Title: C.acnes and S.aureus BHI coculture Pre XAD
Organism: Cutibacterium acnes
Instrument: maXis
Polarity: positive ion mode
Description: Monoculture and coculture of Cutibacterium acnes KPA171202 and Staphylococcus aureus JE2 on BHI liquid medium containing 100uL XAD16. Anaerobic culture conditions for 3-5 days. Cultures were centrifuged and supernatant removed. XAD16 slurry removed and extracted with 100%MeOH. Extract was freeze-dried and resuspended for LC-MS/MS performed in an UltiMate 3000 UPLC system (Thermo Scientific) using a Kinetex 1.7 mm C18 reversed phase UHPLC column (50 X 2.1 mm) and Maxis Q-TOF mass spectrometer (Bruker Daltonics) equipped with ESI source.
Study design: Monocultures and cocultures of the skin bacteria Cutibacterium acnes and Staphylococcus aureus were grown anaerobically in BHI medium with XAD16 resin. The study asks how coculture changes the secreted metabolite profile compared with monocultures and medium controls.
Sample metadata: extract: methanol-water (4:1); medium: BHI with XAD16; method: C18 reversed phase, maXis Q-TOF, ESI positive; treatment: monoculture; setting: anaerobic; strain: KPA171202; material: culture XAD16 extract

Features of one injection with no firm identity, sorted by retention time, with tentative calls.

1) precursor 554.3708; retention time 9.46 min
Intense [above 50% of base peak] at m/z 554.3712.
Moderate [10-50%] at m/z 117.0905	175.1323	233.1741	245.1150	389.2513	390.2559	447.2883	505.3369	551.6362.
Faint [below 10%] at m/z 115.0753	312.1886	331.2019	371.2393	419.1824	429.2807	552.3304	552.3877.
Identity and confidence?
Low-mass fragments fit 117.0905 C6H13O2+, 115.0753 C6H11O2+. Formula: undetermined. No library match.

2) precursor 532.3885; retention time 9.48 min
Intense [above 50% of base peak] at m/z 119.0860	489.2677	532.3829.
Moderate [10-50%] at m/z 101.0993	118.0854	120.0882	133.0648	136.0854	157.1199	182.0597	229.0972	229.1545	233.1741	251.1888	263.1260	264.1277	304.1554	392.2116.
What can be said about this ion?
Low-mass fragments fit 119.0860 C9H11+. Formula: undetermined. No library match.

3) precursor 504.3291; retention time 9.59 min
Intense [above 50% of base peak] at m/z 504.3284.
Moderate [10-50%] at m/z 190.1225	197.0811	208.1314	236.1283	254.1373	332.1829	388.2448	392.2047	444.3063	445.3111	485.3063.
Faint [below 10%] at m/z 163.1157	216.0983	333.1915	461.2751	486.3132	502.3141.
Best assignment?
Best ion formula, uncertain: C27H47NNaO6+.

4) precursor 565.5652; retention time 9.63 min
Intense [above 50% of base peak] at m/z 282.2786 [C18H36NO+]	310.3101 [C20H40NO+].
Moderate [10-50%] at m/z 283.2807	299.3057 [C18H39N2O+]	309.3221	311.3149.
Faint [below 10%] at m/z 120.0813	163.1487	176.0563	254.9636	281.2942 [C18H37N2+]	284.2921	300.3160	327.3388	328.3428	521.2733	563.3330	563.3696.
Identity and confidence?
[M+H]+ of C36H72N2O2; probably N-[2-(hexadecanoylamino)ethyl]octadecanamide, CCCCCCCCCCCCCCCCCC(=O)NCCNC(=O)CCCCCCCCCCCCCCC or a near isomer. Class: Fatty Acyls. A better scan would help confirm this.
Candidates for C36H72N2O2 [M+H]+, with the chance of each: 73% N-[2-(hexadecanoylamino)ethyl]octadecanamide, CCCCCCCCCCCCCCCCCC(=O)NCCNC(=O)CCCCCCCCCCCCCCC; 27% other

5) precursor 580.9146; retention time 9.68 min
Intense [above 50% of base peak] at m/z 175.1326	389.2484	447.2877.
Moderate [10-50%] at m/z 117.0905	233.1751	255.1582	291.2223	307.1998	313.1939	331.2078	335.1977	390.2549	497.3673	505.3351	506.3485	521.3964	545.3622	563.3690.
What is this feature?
Low-mass fragments fit 117.0905 C6H13O2+. Formula: undetermined. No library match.

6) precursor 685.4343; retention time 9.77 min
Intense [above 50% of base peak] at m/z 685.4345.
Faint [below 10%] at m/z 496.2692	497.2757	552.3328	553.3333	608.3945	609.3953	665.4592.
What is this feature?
Best ion formula, uncertain: C42H63NaO4P+. Another ion of the same compound would help confirm this.

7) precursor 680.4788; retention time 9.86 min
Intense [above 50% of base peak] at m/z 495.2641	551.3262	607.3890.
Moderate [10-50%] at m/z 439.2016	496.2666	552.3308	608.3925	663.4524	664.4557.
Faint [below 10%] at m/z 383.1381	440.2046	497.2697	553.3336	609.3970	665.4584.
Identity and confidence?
Best ion formula, uncertain: C42H67NO4P+.

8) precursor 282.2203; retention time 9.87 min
Intense [above 50% of base peak] at m/z 134.0958 [C9H12N+]	282.2205 [C20H28N+ (precursor)].
Moderate [10-50%] at m/z 211.1324.
Faint [below 10%] at m/z 134.0654	135.0993	139.1097	149.0578	151.1167	167.1234	170.0962 [C12H12N+]	210.1236	212.1388	223.2041	224.1241	237.2004	240.2778	242.1019	280.1961.
Annotation?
Ion C20H28N+, likely [M+H]+ of C20H27N; structure open. A better scan would help confirm this.
Candidates for C20H27N [M+H]+, with the chance of each: 17% N-phenyl-4-(2,4,4-trimethylpentan-2-yl)aniline, CC(C)(C)CC(C)(C)c1ccc(Nc2ccccc2)cc1; 13% DBDPA, CC(C)(C)c1ccc(Nc2ccc(C(C)(C)C)cc2)cc1; 4% N-butan-2-yl-2,4,6-trimethyl-N-(4-methylphenyl)aniline, CCC(C)N(c1ccc(C)cc1)c1c(C)cc(C)cc1C; 66% other

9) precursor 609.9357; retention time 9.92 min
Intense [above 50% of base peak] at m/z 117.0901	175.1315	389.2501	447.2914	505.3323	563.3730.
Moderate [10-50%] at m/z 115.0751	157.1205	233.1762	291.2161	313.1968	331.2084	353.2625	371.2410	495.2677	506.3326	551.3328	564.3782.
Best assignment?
Low-mass fragments fit 115.0751 C6H11O2+. Formula: undetermined. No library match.

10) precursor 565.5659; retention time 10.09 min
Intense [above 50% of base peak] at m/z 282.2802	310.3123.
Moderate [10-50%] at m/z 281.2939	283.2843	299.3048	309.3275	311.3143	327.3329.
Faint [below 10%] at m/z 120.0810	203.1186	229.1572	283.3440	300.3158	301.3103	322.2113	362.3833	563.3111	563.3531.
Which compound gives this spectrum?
Ion formula C36H73N2O2+; adduct and structure open. A better scan would help confirm this.

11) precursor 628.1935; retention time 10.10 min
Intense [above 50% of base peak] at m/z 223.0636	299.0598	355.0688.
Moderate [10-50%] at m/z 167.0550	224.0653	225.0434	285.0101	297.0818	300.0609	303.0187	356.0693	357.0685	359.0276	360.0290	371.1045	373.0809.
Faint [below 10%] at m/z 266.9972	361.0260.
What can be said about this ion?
Likely siloxane background ion.

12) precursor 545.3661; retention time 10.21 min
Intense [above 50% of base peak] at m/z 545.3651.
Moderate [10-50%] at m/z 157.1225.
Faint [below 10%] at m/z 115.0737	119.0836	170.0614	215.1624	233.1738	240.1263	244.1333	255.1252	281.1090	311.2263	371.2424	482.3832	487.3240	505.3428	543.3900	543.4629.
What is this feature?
Best ion formula, uncertain: C27H54NaO9+. Another ion of the same compound would help confirm this.

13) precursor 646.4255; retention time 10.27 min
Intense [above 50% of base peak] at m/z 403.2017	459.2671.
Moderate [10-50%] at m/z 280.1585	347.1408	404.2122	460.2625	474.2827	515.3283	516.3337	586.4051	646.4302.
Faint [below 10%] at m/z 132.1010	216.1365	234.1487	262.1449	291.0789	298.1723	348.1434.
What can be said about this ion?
Best ion formula, uncertain: C35H61NNaO8+. A better scan would help confirm this. Some main peaks are unassigned, so the spectrum may be mixed.

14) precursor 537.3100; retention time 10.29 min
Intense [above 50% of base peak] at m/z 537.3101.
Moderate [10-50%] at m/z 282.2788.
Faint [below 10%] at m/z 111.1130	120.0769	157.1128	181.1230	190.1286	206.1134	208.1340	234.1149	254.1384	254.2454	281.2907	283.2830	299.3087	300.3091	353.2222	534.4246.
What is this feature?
Best ion formula, uncertain: C31H47NaO4P+. Another ion of the same compound would help confirm this.

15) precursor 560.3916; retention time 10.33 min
Intense [above 50% of base peak] at m/z 560.3901 [C31H55NNaO6+ (precursor)].
Moderate [10-50%] at m/z 190.1249	236.1261 [C11H19NNaO3+]	254.1372 [C11H21NNaO4+]	388.2450 [C21H35NNaO4+]	448.2719	500.3711 [C29H51NNaO4+ (loss of C2H4O2)]	501.3791 [C29H52NNaO4+•].
Faint [below 10%] at m/z 162.1252 [C9H17NNa+]	184.0785	208.1334 [C12H18NO2+]	218.1192	252.1230 [C13H18NO4+]	305.1726 [C16H26NaO4+]	322.3225	336.1397	389.2519	449.2710.
What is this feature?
Ion C31H55NNaO6+, likely [M+Na]+ of C31H55NO6; structure open.

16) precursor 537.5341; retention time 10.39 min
Intense [above 50% of base peak] at m/z 282.2795 [C18H36NO+].
Moderate [10-50%] at m/z 281.2940	283.2830	299.3060 [C18H39N2O+].
Faint [below 10%] at m/z 156.1411	236.1257	256.2677	259.2433	300.3078	310.3102	311.2995	311.3287.
What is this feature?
Tentatively N-[2-(hexadecanoylamino)ethyl]hexadecanamide, CCCCCCCCCCCCCCCC(=O)NCCNC(=O)CCCCCCCCCCCCCCC or a related isomer (C34H68N2O2, [M+H]+). A better scan would help confirm this.
Candidates for C34H68N2O2 [M+H]+, with the chance of each: 70% N-[2-(hexadecanoylamino)ethyl]hexadecanamide, CCCCCCCCCCCCCCCC(=O)NCCNC(=O)CCCCCCCCCCCCCCC; 30% other

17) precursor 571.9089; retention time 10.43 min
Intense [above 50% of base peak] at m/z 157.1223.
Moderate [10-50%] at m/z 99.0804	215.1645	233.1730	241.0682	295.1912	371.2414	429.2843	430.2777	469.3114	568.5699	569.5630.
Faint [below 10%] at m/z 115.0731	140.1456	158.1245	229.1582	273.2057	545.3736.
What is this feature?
Low-mass fragments fit 157.1223 C9H17O2+, 99.0804 C6H11O+. Formula: undetermined. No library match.

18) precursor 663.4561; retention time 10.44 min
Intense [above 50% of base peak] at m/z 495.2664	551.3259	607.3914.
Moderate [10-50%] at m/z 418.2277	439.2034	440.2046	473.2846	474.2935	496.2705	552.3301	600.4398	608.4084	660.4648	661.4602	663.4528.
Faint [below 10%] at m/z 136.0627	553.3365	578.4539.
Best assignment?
Likely Tris(2,4-di-tert-butylphenyl)phosphate, CC(C)(C)c1ccc(OP(=O)(Oc2ccc(C(C)(C)C)cc2C(C)(C)C)Oc2ccc(C(C)(C)C)cc2C(C)(C)C)c(C(C)(C)C)c1 (C42H63O4P, [M+H]+).

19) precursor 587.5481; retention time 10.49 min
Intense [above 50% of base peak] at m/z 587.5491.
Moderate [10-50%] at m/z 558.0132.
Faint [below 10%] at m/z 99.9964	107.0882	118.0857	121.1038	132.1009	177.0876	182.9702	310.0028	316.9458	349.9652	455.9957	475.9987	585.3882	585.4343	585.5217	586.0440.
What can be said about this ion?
Ion formula C36H72N2NaO2+; adduct and structure open. Another ion of the same compound would help confirm this.

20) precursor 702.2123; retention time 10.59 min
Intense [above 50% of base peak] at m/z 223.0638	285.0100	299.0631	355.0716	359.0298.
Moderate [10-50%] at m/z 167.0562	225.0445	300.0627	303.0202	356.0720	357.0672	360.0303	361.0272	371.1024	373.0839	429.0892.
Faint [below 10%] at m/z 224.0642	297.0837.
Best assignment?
Likely siloxane background ion.

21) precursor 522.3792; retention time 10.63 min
Intense [above 50% of base peak] at m/z 149.0241 [C8H5O3+].
Moderate [10-50%] at m/z 132.1014 [C6H14NO2+]	167.0338 [C8H7O4+].
Faint [below 10%] at m/z 148.0321	150.0275.
Annotation?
Best ion formula, uncertain: C30H52NO6+.

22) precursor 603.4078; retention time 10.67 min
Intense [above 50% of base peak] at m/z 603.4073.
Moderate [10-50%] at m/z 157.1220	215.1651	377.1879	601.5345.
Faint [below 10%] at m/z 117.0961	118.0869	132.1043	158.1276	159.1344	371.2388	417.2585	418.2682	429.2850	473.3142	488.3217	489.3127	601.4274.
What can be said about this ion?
Best ion formula, uncertain: C30H60NaO10+. A better scan would help confirm this.

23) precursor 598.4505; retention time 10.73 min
Intense [above 50% of base peak] at m/z 157.1217 [C9H17O2+].
Moderate [10-50%] at m/z 115.0756 [C6H11O2+]	117.0921	175.1430	215.1663 [C15H21N+•]	233.1737	371.2371	429.2723	487.3252	595.3558.
Faint [below 10%] at m/z 216.1626	273.2028	295.1895 [C17H27O4+]	299.3021	311.3213	411.2683	538.3870	545.3684.
What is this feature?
Best ion formula, uncertain: C30H64NO10+. Another ion of the same compound would help confirm this.

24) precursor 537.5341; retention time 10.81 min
Intense [above 50% of base peak] at m/z 282.2787 [C18H36NO+].
Moderate [10-50%] at m/z 281.2942 [C18H37N2+]	283.2816	299.3059 [C18H39N2O+].
Faint [below 10%] at m/z 254.2499	284.2805	300.3063.
Best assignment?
Tentatively N-[2-(hexadecanoylamino)ethyl]hexadecanamide, CCCCCCCCCCCCCCCC(=O)NCCNC(=O)CCCCCCCCCCCCCCC or a related isomer (C34H68N2O2, [M+H]+). Class: Fatty Acyls.
Candidates for C34H68N2O2 [M+H]+, with the chance of each: 68% N-[2-(hexadecanoylamino)ethyl]hexadecanamide, CCCCCCCCCCCCCCCC(=O)NCCNC(=O)CCCCCCCCCCCCCCC; 32% other

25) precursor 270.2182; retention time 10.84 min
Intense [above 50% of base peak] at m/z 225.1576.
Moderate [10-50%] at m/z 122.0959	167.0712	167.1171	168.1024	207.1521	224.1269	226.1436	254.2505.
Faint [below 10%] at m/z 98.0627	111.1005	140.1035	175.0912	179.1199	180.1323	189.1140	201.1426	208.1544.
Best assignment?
Ion formula C14H28N3O2+; adduct and structure open. A better scan would help confirm this.
